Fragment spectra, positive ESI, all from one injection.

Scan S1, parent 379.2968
81.0705,48[C6H9+] 89.1059,56 95.0806,66 105.0681,47 117.0709,109 129.0652,77[C5H9N2O2+] 131.0528,68 133.0936,47
143.0837,56 147.0826,151 150.0909,47[C9H12NO+] 151.1467,61[C11H19+] 157.0974,95[C7H13N2O2+] 161.0919,65[C6H13N2O3+] 163.0676,48 163.0806,61
164.0682,45 175.0753,124[C11H11O2+] 175.1101,97[C12H15O+] 179.1262,61 199.1460,77 207.0584,52 214.0530,56 247.1988,48
255.1245,79 259.0081,48 273.1855,61 290.2137,75 291.2255,50 344.2568,113[C22H34NO2+ (H2O + NH3 lost)] 345.2704,75 359.2827,63
361.2843,1000[C22H37N2O2+ (H2O lost)] 362.2900,260 363.2820,66 379.2971,212[C22H39N2O3+ (precursor)]
Interpretation: Ion formula probably C22H39N2O3+. This scan alone may not settle the call. Estimated probability 0.77. Elutes at 3.2 min.

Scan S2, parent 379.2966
81.0694,47[C6H9+] 83.0829,29 93.0726,48 95.0825,42 105.0699,38 107.0484,52[C7H7O+] 119.0870,49 121.0647,26
129.0671,42 131.0892,34 134.0635,28 143.0796,48 147.0803,102[C10H11O+] 151.0745,66[C9H11O2+] 155.0686,45 161.0561,30
161.0962,44[C11H13O+] 163.0685,39 164.0700,42[C9H10NO2+] 171.0835,33 175.0798,32 187.1108,32 194.1225,29 203.1066,127[C13H15O2+]
204.1094,30 218.1204,25 245.1900,48[C17H25O+] 255.1791,57 273.1869,45 290.2122,36 290.2332,27 344.2570,180[C22H34NO2+ (H2O + NH3 lost)]
359.2563,25 361.2858,1000[C22H37N2O2+ (H2O lost)] 362.2869,185 379.2972,269[C22H39N2O3+ (precursor)]
Interpretation: Ion formula probably C22H39N2O3+. This scan alone may not settle the call. Estimated probability 0.79. Elutes at 3.2 min.

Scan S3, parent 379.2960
147.0810,30 163.0760,21 175.0757,23 245.1887,42[C17H25O+] 273.1852,88 290.2107,50[C18H28NO2+ (C4H11NO lost)] 344.2589,179[C22H34NO2+ (H2O + NH3 lost)] 345.2636,45
361.2846,1000[C22H37N2O2+ (H2O lost)] 362.2875,226 379.2962,375[C22H39N2O3+ (precursor)]
Interpretation: C22H39N2O3+; most likely C22H38N2O3 as [M+H]+. No structure assigned. Estimated probability 0.79. Elutes at 3.2 min.

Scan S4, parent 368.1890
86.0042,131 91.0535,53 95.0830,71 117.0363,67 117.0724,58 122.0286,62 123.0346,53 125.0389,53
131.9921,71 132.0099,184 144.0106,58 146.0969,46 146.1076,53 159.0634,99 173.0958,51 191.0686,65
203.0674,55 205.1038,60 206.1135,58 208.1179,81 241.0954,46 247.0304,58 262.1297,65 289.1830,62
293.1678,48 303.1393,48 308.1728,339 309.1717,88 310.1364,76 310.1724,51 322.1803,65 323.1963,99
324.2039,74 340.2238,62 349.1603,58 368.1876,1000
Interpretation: Ion formula probably C19H30NO4S+. This scan alone may not settle the call. Elutes at 3.2 min.

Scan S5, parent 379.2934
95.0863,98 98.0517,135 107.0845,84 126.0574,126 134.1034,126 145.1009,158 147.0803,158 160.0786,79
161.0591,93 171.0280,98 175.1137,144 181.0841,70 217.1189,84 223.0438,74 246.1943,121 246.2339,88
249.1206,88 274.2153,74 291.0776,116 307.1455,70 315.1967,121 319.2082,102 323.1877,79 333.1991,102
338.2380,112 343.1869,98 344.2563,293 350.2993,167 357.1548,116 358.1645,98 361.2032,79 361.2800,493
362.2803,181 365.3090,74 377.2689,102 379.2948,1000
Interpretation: Ion formula probably C22H39N2O3+. This scan alone may not settle the call. Elutes at 3.3 min.

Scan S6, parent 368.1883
79.0595,15 83.0832,13 86.0060,36[C3H4NS+] 88.0364,12 91.0548,39[C7H7+] 95.0854,23[C7H11+] 116.0687,43 117.0676,20
119.0809,13 122.0273,15[C3H8NO2S+] 132.0101,119[C4H6NO2S+] 133.1009,26[C10H13+] 144.0470,13[C6H10NOS+] 145.0976,23 146.0232,12 163.0786,13[C7H15O2S+]
177.1246,12 187.1468,35[C14H19+] 192.0268,21 263.1632,20[C16H23O3+] 272.1634,14[C17H22NO2+ (C2H8O2S lost)] 292.1111,13 299.1999,13 308.1663,199[C17H26NO2S+ (C2H4O2 lost)]
309.1715,26 321.1647,12 322.1150,13 322.1841,146[C18H28NO2S+ (CH2O2 lost)] 323.1893,55 346.6971,16 347.1746,14 349.1986,14
350.1790,34[C19H28NO3S+ (H2O lost)] 350.3090,13 364.8819,19 368.1869,1000[C19H30NO4S+ (precursor)]
Interpretation: Ion formula probably C19H30NO4S+. Estimated probability 0.67. Elutes at 3.3 min.

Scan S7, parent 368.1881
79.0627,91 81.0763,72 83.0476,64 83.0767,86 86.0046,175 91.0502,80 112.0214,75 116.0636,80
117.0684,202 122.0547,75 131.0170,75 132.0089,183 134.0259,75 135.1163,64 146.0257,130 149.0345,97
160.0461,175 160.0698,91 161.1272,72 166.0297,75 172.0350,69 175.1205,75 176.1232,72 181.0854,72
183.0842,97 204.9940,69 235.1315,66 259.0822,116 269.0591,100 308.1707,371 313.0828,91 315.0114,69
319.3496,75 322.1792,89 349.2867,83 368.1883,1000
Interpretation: Ion formula probably C19H30NO4S+. This scan alone may not settle the call. Elutes at 3.3 min.

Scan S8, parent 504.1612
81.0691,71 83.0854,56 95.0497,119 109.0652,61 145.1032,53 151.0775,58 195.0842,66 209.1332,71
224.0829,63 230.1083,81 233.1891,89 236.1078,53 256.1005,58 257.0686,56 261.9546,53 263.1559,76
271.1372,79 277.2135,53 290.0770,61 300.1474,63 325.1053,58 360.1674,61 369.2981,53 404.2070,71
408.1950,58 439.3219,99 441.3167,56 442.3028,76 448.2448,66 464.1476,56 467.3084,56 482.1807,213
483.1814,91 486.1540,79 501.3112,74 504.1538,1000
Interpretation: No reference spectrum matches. No confident formula. Small ions: 109.0652 C7H9O+, 95.0497 C6H7O+, 83.0854 C6H11+, 81.0691 C6H9+. Elutes at 3.3 min.

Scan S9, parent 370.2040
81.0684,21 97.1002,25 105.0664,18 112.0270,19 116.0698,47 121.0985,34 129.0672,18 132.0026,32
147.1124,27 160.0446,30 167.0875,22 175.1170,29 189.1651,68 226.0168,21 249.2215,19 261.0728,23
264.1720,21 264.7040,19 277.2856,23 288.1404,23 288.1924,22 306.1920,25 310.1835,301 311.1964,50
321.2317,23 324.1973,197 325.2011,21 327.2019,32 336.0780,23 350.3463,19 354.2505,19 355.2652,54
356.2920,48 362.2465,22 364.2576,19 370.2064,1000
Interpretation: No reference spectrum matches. No confident formula. Neutral losses: CH2O2 to 324.1973, C2H4O2 to 310.1835. Small ions: 116.0698 C5H10NO2+, 97.1002 C7H13+. Elutes at 3.4 min.

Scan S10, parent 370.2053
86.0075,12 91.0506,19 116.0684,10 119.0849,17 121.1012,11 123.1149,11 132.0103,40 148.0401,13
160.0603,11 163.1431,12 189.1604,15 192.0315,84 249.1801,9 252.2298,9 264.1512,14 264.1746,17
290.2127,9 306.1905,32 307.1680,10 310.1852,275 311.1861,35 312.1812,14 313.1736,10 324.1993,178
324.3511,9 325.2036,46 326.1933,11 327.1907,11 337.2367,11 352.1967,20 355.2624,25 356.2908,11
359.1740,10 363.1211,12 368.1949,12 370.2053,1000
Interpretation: Ion formula probably C19H32NO4S+. This scan alone may not settle the call. Elutes at 3.4 min.

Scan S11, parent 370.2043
77.0376,21[C6H5+] 81.0674,30 84.0677,15 86.0040,38 109.1013,14 116.0675,56 121.1008,15 132.0114,153[C4H6NO2S+]
133.1091,17 140.0695,14 163.1549,19 172.1070,15 179.1998,15 187.1324,14 189.1612,19 192.0309,40[C6H10NO4S+]
193.1585,14 203.1710,15 218.0423,37 221.1397,16 234.2254,49 251.1861,22 252.2262,49 252.2675,19
264.1775,15 266.1774,15 310.1812,478[C17H28NO2S+ (C2H4O2 lost)] 311.1919,62[C17H29NO2S+•] 324.2002,180 325.2011,112 326.1947,14 326.2215,22
331.8372,15 355.2555,37 355.3085,14 370.2040,1000[C19H32NO4S+ (precursor)]
Interpretation: Ion formula probably C19H32NO4S+. This scan alone may not settle the call. Estimated probability 0.78. Elutes at 3.5 min.

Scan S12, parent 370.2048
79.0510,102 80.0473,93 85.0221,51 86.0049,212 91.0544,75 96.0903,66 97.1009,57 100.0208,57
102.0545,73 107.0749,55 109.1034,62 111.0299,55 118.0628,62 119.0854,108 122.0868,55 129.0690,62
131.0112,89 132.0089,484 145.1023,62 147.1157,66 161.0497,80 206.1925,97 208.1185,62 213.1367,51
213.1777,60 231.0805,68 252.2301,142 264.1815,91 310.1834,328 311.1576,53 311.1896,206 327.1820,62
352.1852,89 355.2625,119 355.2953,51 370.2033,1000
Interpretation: Ion formula probably C19H32NO4S+. Elutes at 3.5 min.

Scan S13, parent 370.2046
79.0542,33[C6H7+] 86.0042,76 94.0727,33 95.0846,47[C7H11+] 95.0979,33 102.0536,37[C4H8NO2+] 105.0394,41 105.0702,51[C8H9+]
107.0840,53 119.0826,59 132.0115,180[C4H6NO2S+] 133.0169,50 139.0535,38[C11H7+] 146.0248,77 158.0311,35 161.1313,43[C12H17+]
175.1478,34[C13H19+] 183.1148,34 192.0349,48 199.0468,34 207.1205,35[C13H19S+] 221.1311,49[C17H17+] 227.1833,42[C14H27S+] 249.1848,44[C16H25O2+]
259.1757,33 264.1778,88[C16H26NS+] 306.1872,37[C18H28NOS+ (CH2O2 + H2O lost)] 310.1836,404[C17H28NO2S+ (C2H4O2 lost)] 312.1824,38 324.1998,246[C18H30NO2S+ (CH2O2 lost)] 325.2023,51 344.2806,35
353.1412,34 353.2770,43 355.2596,95 370.2033,1000[C19H32NO4S+ (precursor)]
Interpretation: Ion formula probably C19H32NO4S+. Estimated probability 0.80. Elutes at 3.5 min.

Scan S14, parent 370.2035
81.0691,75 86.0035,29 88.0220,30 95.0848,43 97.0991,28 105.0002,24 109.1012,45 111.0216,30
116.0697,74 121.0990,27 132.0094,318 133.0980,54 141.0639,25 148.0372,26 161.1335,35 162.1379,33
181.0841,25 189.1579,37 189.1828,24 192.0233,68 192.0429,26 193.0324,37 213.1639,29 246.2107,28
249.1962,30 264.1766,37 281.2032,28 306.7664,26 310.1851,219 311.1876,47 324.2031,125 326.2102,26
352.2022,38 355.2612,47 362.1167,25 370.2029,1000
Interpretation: Ion formula probably C19H32NO4S+. This scan alone may not settle the call. Elutes at 3.5 min.

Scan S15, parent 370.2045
79.0521,11 83.0880,8 85.1025,11 86.0021,10 88.0342,13 91.0536,15[C7H7+] 95.0865,14 109.0655,9
114.0353,8 116.0698,10[C5H10NO2+] 123.0259,9[C7H7S+] 132.0088,92 146.0290,12 147.0798,12[C10H11O+] 158.0251,10 174.0215,12[C6H8NO3S+]
181.1074,9 188.1458,8 189.1600,27 192.0296,53 212.0295,11 217.1548,11 218.0475,16[C8H12NO4S+] 227.2527,13
245.1563,13[C13H25O2S+] 249.1880,15[C13H29O2S+] 264.1807,49 266.2022,10 306.1894,32[C18H28NOS+ (CH2O2 + H2O lost)] 310.1842,223[C17H28NO2S+ (C2H4O2 lost)] 311.1853,31 324.1972,147[C18H30NO2S+ (CH2O2 lost)]
325.1968,45 353.2744,10 355.2560,41 370.2047,1000[C19H32NO4S+ (precursor)]
Interpretation: Ion formula probably C19H32NO4S+. Estimated probability 0.79. Elutes at 3.5 min.

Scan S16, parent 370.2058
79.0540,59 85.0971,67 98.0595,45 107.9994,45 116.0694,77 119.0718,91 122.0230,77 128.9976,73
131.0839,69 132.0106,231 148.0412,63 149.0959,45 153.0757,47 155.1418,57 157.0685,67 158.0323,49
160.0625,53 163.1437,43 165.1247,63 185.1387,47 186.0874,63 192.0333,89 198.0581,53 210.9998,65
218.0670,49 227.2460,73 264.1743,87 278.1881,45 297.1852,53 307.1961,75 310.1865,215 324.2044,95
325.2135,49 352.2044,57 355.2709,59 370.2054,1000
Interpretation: Ion formula probably C19H32NO4S+. This scan alone may not settle the call. Elutes at 3.5 min.

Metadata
Organism or sample type: Homo sapiens
Mass spectrometer: maXis
Study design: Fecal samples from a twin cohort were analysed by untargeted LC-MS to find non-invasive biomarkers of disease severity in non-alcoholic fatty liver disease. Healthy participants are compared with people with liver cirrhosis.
Extract: methanol-water (1:1)
Material: feces
Clinical group: healthy
Method: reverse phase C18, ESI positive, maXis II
Title: twin study
MassIVE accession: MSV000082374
